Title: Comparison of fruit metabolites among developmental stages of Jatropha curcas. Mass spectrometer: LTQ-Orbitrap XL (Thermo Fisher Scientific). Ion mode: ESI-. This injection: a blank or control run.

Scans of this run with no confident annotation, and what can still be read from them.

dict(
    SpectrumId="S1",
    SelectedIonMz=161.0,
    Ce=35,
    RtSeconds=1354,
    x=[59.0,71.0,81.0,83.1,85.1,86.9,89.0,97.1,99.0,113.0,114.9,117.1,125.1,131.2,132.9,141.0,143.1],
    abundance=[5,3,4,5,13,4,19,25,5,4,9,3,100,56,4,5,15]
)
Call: Tentative composition C6H3Cl2O-. Possibly formed in the source.

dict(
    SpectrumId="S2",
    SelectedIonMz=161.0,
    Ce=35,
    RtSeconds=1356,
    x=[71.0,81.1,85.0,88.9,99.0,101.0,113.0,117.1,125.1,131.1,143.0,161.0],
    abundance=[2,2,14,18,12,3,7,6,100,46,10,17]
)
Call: Tentative composition C6H3Cl2O-. Possibly formed in the source.

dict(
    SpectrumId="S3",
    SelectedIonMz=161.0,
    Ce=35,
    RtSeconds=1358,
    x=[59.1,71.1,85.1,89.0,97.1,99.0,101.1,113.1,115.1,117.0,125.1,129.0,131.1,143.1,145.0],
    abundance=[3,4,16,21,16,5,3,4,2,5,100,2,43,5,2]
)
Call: Tentative composition C6H3Cl2O-. Possibly formed in the source.

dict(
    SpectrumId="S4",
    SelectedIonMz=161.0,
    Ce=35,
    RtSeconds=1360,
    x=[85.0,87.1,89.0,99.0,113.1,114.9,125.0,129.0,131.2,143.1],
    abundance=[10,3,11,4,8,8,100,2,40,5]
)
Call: Tentative composition C6H3Cl2O-. Possibly formed in the source.

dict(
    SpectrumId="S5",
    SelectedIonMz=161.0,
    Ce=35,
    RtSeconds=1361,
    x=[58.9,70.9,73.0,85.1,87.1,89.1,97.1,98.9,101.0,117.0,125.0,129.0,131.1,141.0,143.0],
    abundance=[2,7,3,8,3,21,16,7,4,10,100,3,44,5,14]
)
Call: Tentative composition C6H3Cl2O-. Possibly formed in the source.

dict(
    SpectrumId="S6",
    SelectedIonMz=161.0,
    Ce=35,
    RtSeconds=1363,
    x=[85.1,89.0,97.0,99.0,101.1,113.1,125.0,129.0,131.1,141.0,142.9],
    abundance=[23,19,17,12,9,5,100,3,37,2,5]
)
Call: Tentative composition C6H3Cl2O-. Possibly formed in the source.

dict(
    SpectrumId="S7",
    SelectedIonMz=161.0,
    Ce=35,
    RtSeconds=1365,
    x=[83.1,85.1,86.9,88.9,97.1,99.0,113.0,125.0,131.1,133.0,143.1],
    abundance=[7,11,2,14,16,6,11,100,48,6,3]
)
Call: Tentative composition C6H3Cl2O-. Possibly formed in the source.

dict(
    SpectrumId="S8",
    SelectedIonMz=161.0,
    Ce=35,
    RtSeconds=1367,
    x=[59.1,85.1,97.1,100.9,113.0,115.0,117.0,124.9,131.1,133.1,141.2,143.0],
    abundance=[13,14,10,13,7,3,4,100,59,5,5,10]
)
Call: Tentative composition C6H3Cl2O-. Possibly formed in the source.
